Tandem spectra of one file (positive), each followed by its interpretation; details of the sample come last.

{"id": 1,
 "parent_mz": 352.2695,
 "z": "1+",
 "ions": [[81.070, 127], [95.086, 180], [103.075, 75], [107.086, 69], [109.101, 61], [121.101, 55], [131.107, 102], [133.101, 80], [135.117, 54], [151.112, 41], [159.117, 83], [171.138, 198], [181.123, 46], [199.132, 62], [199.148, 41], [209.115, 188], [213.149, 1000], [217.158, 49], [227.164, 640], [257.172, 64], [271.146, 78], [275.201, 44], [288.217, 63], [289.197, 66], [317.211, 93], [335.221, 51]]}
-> Best ion formula, uncertain: C17H38NO6+. This spectrum alone may not be enough to confirm it. Some main peaks are unassigned, so the spectrum may be mixed. It comes off at 594 s.

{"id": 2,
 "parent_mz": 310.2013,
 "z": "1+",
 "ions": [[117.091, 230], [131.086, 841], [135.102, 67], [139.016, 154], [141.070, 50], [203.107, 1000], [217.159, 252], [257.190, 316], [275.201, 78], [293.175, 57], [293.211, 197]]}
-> C17H28NO4+; most likely C17H24O4 as [M+NH4]+. No structure assigned. Some main peaks are unassigned, so the spectrum may be mixed. It comes off at 596 s.

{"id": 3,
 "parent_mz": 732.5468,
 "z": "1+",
 "ions": [[99.081, 58, "C6H11O+"], [115.075, 229, "C6H11O2+"], [117.091, 1000, "C6H13O2+"], [157.124, 47], [175.133, 405, "C9H19O3+"], [233.175, 246, "C12H25O4+"], [291.218, 53]]}
-> Likely PPG (12), CC(O)COC(C)COC(C)COC(C)COC(C)COC(C)COC(C)COC(C)COC(C)COC(C)COC(C)COC(C)CO (C36H74O13, [M+NH4]+). Class: Organooxygen compounds. Confidence 0.88. It comes off at 597 s.
Candidates for C36H74O13 [M+NH4]+, with the chance of each: PPG (12), CC(O)COC(C)COC(C)COC(C)COC(C)COC(C)COC(C)COC(C)COC(C)COC(C)COC(C)COC(C)CO (88%); none of these (12%)

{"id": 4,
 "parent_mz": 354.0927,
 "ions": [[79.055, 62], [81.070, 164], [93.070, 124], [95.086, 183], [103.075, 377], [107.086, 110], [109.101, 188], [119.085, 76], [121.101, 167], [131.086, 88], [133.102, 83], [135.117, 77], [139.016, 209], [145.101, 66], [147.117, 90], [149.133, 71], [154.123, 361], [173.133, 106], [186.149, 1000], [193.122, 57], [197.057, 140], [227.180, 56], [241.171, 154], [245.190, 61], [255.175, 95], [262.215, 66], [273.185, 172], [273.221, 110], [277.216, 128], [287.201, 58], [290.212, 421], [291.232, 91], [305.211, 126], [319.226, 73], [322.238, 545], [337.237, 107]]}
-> By mass alone: 147.117 C11H15+, 145.101 C11H13+, 135.117 C10H15+, 133.102 C10H13+, 131.086 C10H11+, 121.101 C9H13+, 119.085 C9H11+, 109.101 C8H13+, 107.086 C8H11+, 103.075 C5H11O2+, 95.086 C7H11+, 93.070 C7H9+, 81.070 C6H9+, 79.055 C6H7+. No confident formula. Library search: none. It comes off at 598 s.

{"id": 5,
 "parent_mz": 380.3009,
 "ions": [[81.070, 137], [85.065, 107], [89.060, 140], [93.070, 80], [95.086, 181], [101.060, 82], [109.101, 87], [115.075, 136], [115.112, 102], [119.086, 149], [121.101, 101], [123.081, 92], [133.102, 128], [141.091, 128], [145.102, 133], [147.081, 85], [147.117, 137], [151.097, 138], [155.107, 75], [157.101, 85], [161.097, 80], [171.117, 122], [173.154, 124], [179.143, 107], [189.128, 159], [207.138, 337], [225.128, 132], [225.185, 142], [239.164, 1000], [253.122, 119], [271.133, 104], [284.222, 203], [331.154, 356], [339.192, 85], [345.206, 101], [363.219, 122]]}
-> By mass alone: 173.154 C10H21O2+, 171.117 C13H15+, 157.101 C12H13+, 155.107 C9H15O2+, 151.097 C6H15O4+, 147.117 C11H15+, 141.091 C8H13O2+, 133.102 C10H13+, 123.081 C8H11O+, 121.101 C9H13+, 119.086 C9H11+, 115.112 C7H15O+, 115.075 C6H11O2+, 109.101 C8H13+, 101.060 C5H9O2+, 95.086 C7H11+, 93.070 C7H9+, 89.060 C4H9O2+, 85.065 C5H9O+, 81.070 C6H9+. No confident formula. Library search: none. It comes off at 599 s.

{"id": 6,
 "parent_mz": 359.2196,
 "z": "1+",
 "ions": [[79.054, 25, "C6H7+"], [81.070, 55, "C6H9+"], [85.065, 32, "C5H9O+"], [93.070, 47, "C7H9+"], [95.050, 28, "C6H7O+"], [95.086, 75, "C7H11+"], [105.070, 33, "C8H9+"], [107.085, 37, "C8H11+"], [109.065, 31, "C7H9O+"], [109.102, 63, "C8H13+"], [117.902, 24], [121.101, 46, "C9H13+"], [123.080, 38, "C8H11O+"], [133.102, 27, "C10H13+"], [135.117, 32, "C10H15+"], [145.102, 31], [147.117, 27, "C11H15+"], [159.117, 39, "C12H15+"], [161.096, 38, "C11H13O+"], [161.132, 32, "C12H17+"], [165.054, 52, "C9H9O3+"], [201.071, 29], [214.181, 58], [231.102, 75], [248.010, 26], [250.189, 30], [285.184, 32], [292.199, 40], [298.306, 29], [299.315, 62], [341.249, 49], [341.306, 31], [359.220, 1000, "precursor"]]}
-> Best ion formula, uncertain: C20H32NaO4+. Confidence 0.59. It comes off at 599 s.

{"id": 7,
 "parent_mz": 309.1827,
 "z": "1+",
 "ions": [[98.984, 172, "H4O4P+"], [139.016, 1000, "C3H8O4P+"], [197.057, 290, "C6H14O5P+"]]}
-> Best ion formula, uncertain: C14H30O5P+. Confidence 0.59. It comes off at 601 s.

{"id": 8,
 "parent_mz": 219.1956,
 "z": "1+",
 "ions": [[82.945, 43], [83.086, 128, "C6H11+"], [89.060, 1000], [101.096, 226, "C6H13O+"], [105.070, 55], [107.070, 184, "C4H11O3+"], [107.085, 47, "C8H11+"], [119.086, 84], [121.101, 47, "C9H13+"], [133.101, 71], [145.101, 94], [145.122, 89, "C8H17O2+"], [159.117, 98], [161.133, 352], [163.133, 75, "C8H19O3+"], [173.132, 64], [201.164, 339]]}
-> [M+H]+ of C12H26O3; a weak lead is 1-[2-(2-butoxyethoxy)ethoxy]butane, CCCCOCCOCCOCCCC or something close to it. Class: Organooxygen compounds. Confidence 0.51. It comes off at 602 s.

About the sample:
Source given for the study: environmental samples
Mass spectrometer: Q Exactive
Setting: coral reef
Material: reef water dissolved organic matter
Project: Moorea2021 Diel PearlJam Recharge
MassIVE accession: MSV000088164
